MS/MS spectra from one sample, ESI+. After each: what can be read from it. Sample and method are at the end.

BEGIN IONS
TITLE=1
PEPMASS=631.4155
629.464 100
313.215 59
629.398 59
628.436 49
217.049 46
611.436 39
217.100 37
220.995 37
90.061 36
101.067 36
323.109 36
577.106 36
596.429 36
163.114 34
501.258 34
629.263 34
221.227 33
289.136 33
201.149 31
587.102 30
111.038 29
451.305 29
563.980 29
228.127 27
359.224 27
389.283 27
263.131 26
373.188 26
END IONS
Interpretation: Ion formula probably C35H60NaO8+. This ion alone may not settle the call. Eluted at 5.4 min.

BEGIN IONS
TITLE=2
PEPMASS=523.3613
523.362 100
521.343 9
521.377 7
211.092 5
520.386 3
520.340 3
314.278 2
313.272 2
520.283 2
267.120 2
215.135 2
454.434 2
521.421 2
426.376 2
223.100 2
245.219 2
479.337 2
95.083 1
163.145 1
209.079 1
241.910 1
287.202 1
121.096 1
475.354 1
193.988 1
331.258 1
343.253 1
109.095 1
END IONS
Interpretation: Ion formula probably C28H52NaO7+. This scan alone may not settle the call. Eluted at 5.5 min.

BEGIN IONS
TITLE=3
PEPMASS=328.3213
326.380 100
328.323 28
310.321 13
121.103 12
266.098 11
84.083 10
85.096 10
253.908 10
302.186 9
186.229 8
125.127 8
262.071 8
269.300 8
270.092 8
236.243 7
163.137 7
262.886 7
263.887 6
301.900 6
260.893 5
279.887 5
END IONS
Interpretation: Ion formula probably C20H42NO2+. This scan alone may not settle the call. Much of the strong signal is not assigned to this ion. Eluted at 5.6 min.

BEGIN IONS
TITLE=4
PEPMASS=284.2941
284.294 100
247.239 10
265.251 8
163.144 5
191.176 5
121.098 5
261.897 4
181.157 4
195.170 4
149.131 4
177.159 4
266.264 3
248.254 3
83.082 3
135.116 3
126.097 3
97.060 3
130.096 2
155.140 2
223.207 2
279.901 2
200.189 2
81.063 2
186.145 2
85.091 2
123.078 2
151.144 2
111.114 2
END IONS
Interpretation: Ion formula probably C18H38NO+. Eluted at 5.5 min.

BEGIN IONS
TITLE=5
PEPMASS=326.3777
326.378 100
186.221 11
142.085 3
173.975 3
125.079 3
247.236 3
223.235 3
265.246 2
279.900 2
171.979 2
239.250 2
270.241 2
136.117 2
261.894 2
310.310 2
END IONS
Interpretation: [M]+ of C22H48N; a weak lead is Didecyl-dimethylammonium, CCCCCCCCCC[N+](C)(C)CCCCCCCCCC or something close to it. Eluted at 5.5 min.

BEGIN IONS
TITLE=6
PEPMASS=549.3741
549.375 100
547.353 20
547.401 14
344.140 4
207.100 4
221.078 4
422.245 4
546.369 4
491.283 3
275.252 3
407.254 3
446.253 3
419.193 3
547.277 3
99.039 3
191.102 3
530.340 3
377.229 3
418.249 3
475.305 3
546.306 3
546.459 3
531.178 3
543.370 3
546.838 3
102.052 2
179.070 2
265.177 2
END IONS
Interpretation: Ion formula probably C32H53O7+. This scan alone may not settle the call. Eluted at 5.3 min.

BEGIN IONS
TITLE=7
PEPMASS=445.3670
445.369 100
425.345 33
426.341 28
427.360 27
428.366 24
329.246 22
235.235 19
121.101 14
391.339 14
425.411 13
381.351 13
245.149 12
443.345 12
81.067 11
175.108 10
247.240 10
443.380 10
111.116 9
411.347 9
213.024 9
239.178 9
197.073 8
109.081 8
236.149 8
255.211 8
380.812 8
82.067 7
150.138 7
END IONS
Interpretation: Ion formula probably C29H49O3+. This scan alone may not settle the call. Eluted at 5.7 min.

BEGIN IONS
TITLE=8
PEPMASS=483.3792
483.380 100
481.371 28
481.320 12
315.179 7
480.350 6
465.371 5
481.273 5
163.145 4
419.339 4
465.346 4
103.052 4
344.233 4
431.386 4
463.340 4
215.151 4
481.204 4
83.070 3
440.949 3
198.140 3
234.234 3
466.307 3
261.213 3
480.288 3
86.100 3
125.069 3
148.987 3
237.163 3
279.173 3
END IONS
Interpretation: Ion formula C30H52NaO3+; adduct and structure open. This scan alone may not settle the call. Eluted at 5.3 min.

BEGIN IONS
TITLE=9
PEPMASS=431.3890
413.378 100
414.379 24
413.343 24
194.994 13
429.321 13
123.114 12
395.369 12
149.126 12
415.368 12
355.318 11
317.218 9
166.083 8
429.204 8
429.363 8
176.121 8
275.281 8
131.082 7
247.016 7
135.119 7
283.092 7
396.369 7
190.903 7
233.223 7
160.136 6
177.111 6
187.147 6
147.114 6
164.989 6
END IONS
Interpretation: Ion formula probably C29H51O2+. Eluted at 5.7 min.

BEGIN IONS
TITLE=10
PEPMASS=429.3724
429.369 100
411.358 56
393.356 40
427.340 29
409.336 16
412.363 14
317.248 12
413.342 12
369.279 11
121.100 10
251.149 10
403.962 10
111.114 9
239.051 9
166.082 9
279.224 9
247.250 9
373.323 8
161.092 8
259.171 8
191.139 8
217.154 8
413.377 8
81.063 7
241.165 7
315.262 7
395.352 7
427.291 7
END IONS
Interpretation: Ion formula probably C29H49O2+. Eluted at 5.5 min.

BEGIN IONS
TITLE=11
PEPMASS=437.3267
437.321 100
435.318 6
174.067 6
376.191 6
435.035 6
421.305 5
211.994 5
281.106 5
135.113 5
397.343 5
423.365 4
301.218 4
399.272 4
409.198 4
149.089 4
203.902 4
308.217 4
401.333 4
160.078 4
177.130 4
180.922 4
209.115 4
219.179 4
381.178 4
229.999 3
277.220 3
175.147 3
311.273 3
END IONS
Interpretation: Ion formula probably C24H46NaO5+. This ion alone may not settle the call. Eluted at 5.5 min.

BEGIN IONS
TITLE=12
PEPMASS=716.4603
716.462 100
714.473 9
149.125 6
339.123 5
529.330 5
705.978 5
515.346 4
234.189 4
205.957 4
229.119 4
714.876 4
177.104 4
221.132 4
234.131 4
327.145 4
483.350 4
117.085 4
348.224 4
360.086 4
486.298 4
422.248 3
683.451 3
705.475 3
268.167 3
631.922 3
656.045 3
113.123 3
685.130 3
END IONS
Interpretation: Ion formula probably C34H70NO12S+. This scan alone may not settle the call. Eluted at 5.4 min.

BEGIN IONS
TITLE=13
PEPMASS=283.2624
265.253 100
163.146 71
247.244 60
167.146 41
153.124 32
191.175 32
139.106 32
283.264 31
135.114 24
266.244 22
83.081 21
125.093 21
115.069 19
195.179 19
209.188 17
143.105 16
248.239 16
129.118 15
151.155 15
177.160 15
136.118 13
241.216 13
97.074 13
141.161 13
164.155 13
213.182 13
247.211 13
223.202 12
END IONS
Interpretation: Ion formula C18H35O2+; adduct and structure open. Much of the strong signal is not assigned to this ion. Eluted at 5.5 min.

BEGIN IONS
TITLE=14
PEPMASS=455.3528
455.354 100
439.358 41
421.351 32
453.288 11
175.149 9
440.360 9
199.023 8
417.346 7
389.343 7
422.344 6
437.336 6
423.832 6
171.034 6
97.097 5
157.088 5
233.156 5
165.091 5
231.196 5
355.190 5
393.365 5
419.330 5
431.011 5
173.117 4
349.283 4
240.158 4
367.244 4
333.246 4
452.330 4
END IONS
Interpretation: Ion formula probably C30H47O3+. Eluted at 5.3 min.

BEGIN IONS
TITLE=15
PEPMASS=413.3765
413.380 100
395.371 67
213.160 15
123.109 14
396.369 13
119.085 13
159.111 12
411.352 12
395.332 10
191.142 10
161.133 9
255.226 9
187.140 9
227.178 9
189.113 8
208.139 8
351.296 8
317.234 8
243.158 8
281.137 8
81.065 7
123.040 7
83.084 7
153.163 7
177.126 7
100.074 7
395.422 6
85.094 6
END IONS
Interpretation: Ion formula C29H49O+; adduct and structure open. This scan alone may not settle the call. Eluted at 5.7 min.

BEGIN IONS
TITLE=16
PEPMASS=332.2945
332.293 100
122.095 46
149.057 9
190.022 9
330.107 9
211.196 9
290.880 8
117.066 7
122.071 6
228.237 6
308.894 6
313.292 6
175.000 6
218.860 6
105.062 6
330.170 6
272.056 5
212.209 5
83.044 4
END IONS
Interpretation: Ion formula probably C20H39NNaO+. This ion alone may not settle the call. Eluted at 5.4 min.

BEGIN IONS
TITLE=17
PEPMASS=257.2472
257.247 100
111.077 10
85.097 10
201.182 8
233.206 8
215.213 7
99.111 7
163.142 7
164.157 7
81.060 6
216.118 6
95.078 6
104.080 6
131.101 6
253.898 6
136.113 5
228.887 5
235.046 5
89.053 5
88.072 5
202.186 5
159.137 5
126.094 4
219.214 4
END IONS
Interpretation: Ion formula probably C16H33O2+. Eluted at 5.5 min.

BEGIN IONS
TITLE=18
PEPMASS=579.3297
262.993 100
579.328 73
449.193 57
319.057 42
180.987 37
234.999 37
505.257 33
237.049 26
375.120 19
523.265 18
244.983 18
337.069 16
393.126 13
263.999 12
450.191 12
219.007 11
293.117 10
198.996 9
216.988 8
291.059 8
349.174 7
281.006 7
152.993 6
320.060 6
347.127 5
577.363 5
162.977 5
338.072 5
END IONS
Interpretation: Ion formula probably C28H52O10P+. Confidence 0.67. Eluted at 5.3 min.
Peaks: 579.328 = C28H52O10P+ (precursor); 523.265 = C24H44O10P+ (C4H8 lost); 505.257 = C24H42O9P+ (C4H10O lost); 449.193 = C20H34O9P+; 393.126 = C16H26O9P+; 349.174 = C16H30O6P+; 347.127 = C15H24O7P+; 337.069 = C12H18O9P+; 293.117 = C19H17O3+; 291.059 = C11H16O7P+; 262.993 = C8H8O8P+; 244.983 = C8H6O7P+; 237.049 = C8H14O6P+; 216.988 = C7H6O6P+; 162.977 = C4H4O5P+; 152.993 = C3H6O5P+

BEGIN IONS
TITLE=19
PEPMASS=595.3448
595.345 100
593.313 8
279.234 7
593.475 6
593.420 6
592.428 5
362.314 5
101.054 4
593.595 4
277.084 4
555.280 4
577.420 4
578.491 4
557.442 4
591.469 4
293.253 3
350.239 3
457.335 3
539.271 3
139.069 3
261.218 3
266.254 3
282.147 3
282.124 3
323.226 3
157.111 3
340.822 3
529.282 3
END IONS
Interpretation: Ion formula probably C30H52NaO10+. This ion alone may not settle the call. Eluted at 5.6 min.

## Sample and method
Organism or sample type: Homo sapiens
Acquired on: maXis
Study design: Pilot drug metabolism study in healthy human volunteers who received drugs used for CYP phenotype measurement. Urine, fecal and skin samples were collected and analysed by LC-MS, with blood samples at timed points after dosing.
Material: feces
Clinical group: healthy
Data set: DrugMetabolism
Keywords: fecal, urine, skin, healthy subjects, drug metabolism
